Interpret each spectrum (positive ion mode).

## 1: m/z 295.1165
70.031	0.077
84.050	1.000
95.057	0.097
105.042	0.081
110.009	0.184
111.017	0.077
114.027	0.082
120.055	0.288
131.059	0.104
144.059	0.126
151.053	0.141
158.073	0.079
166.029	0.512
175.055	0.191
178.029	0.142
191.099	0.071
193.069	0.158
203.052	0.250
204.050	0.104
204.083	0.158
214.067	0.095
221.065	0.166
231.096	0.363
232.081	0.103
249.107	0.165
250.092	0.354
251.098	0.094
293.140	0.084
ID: Small ions: 120.055 C6H6N3+. Elutes at 55 s.

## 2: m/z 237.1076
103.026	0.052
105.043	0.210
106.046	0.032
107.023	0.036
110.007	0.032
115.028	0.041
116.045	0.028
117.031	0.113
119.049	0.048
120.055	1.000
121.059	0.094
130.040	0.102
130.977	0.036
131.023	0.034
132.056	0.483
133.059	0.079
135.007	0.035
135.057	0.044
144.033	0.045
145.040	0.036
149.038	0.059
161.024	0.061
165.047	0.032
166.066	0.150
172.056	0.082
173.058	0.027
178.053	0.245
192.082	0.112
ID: Small ions: 130.040 C7H4N3+, 120.055 C6H6N3+. Elutes at 61 s.

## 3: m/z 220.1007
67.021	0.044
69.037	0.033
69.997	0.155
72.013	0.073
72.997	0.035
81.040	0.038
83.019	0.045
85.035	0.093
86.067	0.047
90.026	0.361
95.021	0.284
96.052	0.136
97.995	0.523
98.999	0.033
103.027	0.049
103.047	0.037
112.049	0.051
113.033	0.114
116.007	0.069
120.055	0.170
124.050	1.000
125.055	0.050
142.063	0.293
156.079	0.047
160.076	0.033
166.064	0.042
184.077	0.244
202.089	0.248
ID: Neutral losses: H2O to 202.089. Elutes at 41 s.

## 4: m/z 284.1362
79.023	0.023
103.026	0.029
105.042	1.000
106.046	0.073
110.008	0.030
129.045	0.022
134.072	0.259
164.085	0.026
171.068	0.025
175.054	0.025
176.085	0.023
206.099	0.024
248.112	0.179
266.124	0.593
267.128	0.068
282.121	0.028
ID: Neutral losses: H2O to 266.124. Candidate ion formulas, none certain: C10H22NO8+, score 0.41. Elutes at 49 s.

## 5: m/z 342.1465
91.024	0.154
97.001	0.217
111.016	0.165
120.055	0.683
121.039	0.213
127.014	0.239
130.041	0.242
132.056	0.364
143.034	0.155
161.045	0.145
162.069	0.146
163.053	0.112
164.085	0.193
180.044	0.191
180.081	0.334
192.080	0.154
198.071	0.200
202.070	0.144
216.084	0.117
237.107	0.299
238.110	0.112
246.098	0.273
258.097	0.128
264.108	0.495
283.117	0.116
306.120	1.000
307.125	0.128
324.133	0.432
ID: Probably not a sample metabolite as such: calcium adduct ion, CaC12H27N2O5Na+. Confidence 0.51. Elutes at 109 s.

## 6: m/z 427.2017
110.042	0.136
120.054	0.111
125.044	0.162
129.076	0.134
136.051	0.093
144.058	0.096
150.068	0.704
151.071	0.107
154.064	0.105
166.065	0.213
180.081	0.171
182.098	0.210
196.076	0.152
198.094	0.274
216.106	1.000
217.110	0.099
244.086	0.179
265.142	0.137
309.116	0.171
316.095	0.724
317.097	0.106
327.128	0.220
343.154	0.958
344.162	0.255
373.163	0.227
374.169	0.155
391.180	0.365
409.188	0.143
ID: Neutral losses: 2 H2O to 391.180. Elutes at 130 s.

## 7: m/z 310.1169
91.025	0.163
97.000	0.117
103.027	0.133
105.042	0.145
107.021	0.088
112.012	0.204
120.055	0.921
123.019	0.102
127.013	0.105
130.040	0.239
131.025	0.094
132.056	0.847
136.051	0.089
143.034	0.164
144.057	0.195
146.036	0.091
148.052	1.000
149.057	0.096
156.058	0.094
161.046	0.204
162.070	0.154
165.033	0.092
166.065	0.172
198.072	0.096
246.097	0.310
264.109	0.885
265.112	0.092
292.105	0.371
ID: Neutral losses: H2O to 292.105. Small ions: 130.040 C7H4N3+, 123.019 C5H3N2O2+. Elutes at 35 s.

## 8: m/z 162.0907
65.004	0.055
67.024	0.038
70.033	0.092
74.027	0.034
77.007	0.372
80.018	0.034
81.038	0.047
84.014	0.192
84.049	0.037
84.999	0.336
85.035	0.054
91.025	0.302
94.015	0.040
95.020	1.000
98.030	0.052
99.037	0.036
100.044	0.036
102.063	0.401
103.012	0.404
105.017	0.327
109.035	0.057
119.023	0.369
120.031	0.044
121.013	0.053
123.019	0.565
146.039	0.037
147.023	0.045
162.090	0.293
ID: Unassigned. Elutes at 21 s.

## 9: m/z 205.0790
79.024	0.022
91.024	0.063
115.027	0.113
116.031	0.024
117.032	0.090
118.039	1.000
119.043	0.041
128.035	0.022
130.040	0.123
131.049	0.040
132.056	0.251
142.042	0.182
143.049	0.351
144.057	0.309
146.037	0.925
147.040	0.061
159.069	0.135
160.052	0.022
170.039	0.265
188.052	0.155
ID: Neutral losses: NH3 to 188.052. Elutes at 59 s.

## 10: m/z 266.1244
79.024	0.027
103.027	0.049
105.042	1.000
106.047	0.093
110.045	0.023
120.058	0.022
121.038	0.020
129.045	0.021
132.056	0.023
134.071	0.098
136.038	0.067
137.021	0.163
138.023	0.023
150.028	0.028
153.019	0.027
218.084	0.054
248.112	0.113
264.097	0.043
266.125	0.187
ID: Candidate ion formulas, none certain: C10H20NO7+, score 0.68. The first would be C10H19NO7 as [M+H]+. Elutes at 54 s.

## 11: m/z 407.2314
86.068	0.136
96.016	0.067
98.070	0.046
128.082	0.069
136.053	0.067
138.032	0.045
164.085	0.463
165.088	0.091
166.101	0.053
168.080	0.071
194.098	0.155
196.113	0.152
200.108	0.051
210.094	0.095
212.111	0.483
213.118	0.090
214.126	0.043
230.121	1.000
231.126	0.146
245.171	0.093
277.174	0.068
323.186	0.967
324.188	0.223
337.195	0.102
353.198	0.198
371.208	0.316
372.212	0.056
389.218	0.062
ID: Neutral losses: 3 H2O to 353.198. Small ions: 128.082 C5H10N3O+. Elutes at 128 s.

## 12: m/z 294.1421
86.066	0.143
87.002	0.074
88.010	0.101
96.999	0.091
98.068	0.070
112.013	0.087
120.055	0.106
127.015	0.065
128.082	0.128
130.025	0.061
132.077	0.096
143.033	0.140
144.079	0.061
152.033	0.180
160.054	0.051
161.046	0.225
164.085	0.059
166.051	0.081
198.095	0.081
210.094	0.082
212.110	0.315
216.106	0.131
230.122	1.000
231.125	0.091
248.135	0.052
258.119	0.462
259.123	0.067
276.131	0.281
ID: Neutral losses: H2O to 276.131, 2 H2O to 258.119. Small ions: 128.082 C5H10N3O+. Elutes at 30 s.

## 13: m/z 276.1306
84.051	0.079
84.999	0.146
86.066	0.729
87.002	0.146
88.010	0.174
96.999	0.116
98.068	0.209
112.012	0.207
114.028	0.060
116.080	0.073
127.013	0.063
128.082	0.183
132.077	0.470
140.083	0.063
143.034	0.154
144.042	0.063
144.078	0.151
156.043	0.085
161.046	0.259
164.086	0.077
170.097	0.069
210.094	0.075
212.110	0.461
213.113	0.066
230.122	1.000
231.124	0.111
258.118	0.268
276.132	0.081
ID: Neutral losses: H2O to 258.118. Small ions: 128.082 C5H10N3O+. Elutes at 26 s.

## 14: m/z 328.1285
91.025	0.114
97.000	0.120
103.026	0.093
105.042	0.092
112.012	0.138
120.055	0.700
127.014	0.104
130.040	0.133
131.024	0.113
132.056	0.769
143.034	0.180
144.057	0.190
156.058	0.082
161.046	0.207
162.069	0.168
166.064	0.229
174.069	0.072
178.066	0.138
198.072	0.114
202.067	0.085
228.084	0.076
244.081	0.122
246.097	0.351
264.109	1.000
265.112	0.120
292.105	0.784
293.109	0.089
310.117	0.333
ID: Neutral losses: H2O to 310.117. Elutes at 38 s.

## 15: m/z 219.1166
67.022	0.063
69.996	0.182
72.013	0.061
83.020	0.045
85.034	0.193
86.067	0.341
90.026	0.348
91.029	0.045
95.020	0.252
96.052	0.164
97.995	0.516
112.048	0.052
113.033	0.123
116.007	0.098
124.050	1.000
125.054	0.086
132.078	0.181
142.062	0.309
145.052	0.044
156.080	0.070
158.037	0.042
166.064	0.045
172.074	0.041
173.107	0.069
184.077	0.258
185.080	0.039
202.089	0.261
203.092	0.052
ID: Neutral losses: NH3 to 202.089. Elutes at 37 s.

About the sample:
Sample origin: Coprinus comatus
Acquired on: impact HD
Material: mushroom fruiting body tissue
Extract: methanol
Setting: wild collected, mushroom festival, rural
Project: Mount Pisgah Mushrooms 2019 Samples
Keywords: Mushrooms, Mount Pisgah
